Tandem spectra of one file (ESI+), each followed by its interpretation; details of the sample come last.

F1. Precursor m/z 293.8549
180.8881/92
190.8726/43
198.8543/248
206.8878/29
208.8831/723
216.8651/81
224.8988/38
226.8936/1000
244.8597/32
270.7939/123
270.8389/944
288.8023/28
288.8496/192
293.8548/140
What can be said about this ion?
Reads as inorganic or metal-containing ion. (p = 0.80). tR 0.4 min.

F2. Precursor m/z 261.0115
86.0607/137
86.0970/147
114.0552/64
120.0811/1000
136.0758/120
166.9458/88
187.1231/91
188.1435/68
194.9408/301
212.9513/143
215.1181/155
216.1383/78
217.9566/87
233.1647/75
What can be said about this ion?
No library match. No confident formula. tR 0.6 min.

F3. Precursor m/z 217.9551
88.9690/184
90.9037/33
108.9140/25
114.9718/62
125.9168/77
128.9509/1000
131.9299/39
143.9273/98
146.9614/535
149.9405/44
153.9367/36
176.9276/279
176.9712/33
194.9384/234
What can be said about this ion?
Reads as inorganic or metal-containing ion. (p = 0.80). tR 0.6 min.

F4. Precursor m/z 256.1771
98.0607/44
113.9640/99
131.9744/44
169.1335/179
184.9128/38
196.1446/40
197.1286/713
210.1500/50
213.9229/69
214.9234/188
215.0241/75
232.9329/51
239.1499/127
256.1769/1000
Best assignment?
Likely formula C11H21N5O2 ([M+H]+, ion C11H22N5O2+). Class: Carboxylic acids and derivatives. This scan alone may not settle the call. (p = 0.89). tR 0.7 min.
Peak assignments: m/z 256.1769 precursor; m/z 197.1286 C10H17N2O2+ (loss of CH5N3); m/z 196.1446 C10H18N3O+ (loss of CH4N2O); m/z 169.1335 C9H17N2O+ (loss of C2H5N3O); m/z 98.0607 C5H8NO+ (loss of C6H14N4O)
Candidates for C11H21N5O2 [M+H]+, with the chance of each: CC(C)C1NC(=O)C(CCCNC(=N)N)NC1=O (in silico), p=0.15; other, p=0.85

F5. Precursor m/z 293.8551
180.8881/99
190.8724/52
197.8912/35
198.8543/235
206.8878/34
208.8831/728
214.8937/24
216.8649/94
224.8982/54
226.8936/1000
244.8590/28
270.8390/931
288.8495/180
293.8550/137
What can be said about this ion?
Reads as inorganic or metal-containing ion. (p = 0.80). tR 0.8 min.

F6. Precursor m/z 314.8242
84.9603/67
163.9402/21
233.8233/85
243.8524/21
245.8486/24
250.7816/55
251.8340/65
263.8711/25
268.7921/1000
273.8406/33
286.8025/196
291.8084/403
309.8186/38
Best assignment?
Reads as inorganic or metal-containing ion. (p = 0.80). tR 0.9 min.

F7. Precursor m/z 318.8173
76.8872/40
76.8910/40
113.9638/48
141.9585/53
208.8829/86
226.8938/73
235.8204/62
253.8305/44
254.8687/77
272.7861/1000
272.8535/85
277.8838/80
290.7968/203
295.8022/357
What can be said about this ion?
Reads as inorganic or metal-containing ion. (p = 0.80). tR 0.9 min.

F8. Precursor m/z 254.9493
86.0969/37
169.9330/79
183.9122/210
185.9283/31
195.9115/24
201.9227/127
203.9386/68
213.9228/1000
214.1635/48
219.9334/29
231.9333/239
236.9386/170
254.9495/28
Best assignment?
Reads as inorganic or metal-containing ion. (p = 0.80). tR 0.9 min.

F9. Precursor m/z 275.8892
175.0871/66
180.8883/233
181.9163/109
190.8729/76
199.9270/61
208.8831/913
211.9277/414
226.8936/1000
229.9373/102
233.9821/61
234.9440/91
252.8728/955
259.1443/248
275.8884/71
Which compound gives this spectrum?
Reads as inorganic or metal-containing ion. (p = 0.80). tR 0.9 min.

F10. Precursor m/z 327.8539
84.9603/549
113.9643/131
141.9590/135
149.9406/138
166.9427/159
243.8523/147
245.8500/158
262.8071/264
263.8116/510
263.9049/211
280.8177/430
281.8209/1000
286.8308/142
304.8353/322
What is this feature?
Reads as inorganic or metal-containing ion. (p = 0.80). tR 0.9 min.

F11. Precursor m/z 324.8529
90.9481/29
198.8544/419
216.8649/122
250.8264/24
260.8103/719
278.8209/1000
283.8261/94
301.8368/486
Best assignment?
Reads as inorganic or metal-containing ion. (p = 0.80). tR 1.0 min.

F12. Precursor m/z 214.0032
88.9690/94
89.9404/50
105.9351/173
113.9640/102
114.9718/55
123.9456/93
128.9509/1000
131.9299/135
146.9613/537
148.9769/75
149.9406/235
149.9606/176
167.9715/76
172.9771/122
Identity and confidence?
Reads as inorganic or metal-containing ion. (p = 0.80). tR 1.1 min.

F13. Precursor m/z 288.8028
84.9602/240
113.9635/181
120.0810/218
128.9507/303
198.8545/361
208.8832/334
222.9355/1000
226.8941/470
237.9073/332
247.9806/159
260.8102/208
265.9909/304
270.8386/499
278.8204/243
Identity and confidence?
Reads as inorganic or metal-containing ion. (p = 0.65). tR 1.1 min.

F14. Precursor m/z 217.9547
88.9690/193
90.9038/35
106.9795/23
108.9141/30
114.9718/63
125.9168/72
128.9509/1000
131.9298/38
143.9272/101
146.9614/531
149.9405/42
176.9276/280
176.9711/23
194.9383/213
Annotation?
Reads as inorganic or metal-containing ion. (p = 0.80). tR 1.3 min.

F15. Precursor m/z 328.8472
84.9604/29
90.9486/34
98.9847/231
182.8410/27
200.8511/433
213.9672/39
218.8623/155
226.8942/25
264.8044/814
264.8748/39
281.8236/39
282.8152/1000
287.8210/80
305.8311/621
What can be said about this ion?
Reads as inorganic or metal-containing ion. (p = 0.80). tR 1.3 min.

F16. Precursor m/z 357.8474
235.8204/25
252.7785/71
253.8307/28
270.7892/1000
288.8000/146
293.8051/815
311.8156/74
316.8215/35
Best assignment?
Reads as inorganic or metal-containing ion. (p = 0.80). tR 1.4 min.

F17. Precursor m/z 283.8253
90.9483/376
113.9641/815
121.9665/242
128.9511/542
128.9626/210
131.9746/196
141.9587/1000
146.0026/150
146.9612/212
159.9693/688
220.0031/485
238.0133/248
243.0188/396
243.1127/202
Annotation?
Reads as inorganic or metal-containing ion. (p = 0.80). tR 1.4 min.

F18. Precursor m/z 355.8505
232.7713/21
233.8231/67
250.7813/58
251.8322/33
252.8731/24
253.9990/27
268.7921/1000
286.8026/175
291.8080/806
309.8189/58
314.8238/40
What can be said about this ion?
Reads as inorganic or metal-containing ion. (p = 0.80). tR 1.5 min.

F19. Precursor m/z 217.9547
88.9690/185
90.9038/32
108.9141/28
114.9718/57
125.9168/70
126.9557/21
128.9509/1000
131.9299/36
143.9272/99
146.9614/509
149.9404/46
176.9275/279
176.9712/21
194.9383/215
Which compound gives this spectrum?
Reads as inorganic or metal-containing ion. (p = 0.80). tR 1.6 min.

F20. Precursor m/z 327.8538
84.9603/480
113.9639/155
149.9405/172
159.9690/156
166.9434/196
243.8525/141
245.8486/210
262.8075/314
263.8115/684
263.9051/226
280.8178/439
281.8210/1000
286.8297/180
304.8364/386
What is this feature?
Reads as inorganic or metal-containing ion. (p = 0.80). tR 1.6 min.

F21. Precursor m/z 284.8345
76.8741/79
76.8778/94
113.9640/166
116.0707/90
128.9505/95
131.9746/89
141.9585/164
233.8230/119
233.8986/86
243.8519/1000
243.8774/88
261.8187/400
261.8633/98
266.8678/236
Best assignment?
Reads as inorganic or metal-containing ion. (p = 0.80). tR 1.6 min.

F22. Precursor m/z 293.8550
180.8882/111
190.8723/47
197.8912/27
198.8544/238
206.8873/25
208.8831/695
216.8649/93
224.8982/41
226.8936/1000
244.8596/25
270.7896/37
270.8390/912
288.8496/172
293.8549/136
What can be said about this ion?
Reads as inorganic or metal-containing ion. (p = 0.80). tR 1.7 min.

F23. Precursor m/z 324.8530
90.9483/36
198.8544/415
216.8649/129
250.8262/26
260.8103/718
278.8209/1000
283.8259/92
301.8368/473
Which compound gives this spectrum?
Reads as inorganic or metal-containing ion. (p = 0.80). tR 1.7 min.

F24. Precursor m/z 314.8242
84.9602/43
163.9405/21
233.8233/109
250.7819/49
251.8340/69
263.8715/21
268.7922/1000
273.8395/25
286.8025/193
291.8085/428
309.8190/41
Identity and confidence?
Reads as inorganic or metal-containing ion. (p = 0.80). tR 1.8 min.

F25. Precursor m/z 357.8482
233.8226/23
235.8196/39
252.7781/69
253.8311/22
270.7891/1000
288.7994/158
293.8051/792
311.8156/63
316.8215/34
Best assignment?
Reads as inorganic or metal-containing ion. (p = 0.80). tR 1.8 min.

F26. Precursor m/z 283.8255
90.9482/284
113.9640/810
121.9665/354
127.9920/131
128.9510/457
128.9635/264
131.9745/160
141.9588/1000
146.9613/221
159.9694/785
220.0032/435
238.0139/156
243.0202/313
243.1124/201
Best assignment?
Reads as inorganic or metal-containing ion. (p = 0.80). tR 1.9 min.

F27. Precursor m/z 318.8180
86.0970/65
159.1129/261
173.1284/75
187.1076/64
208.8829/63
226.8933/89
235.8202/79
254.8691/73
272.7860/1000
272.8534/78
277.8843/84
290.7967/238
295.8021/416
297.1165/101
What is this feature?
Reads as inorganic or metal-containing ion. (p = 0.80). tR 2.2 min.

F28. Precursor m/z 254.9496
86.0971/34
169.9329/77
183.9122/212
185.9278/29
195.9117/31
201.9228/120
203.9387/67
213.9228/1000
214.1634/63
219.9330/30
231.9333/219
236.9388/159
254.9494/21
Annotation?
Reads as inorganic or metal-containing ion. (p = 0.80). tR 2.2 min.

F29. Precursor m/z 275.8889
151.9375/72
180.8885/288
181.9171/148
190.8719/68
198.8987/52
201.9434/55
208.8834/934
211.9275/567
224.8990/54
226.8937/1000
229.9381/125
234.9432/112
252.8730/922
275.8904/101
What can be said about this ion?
Reads as inorganic or metal-containing ion. (p = 0.80). tR 2.3 min.

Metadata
Mass spectrometer: Q Exactive
This injection: run type: blank
Data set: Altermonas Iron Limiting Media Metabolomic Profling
Tags: Altermonas, Petrobactin, Siderophores, Metabolomics
Accession: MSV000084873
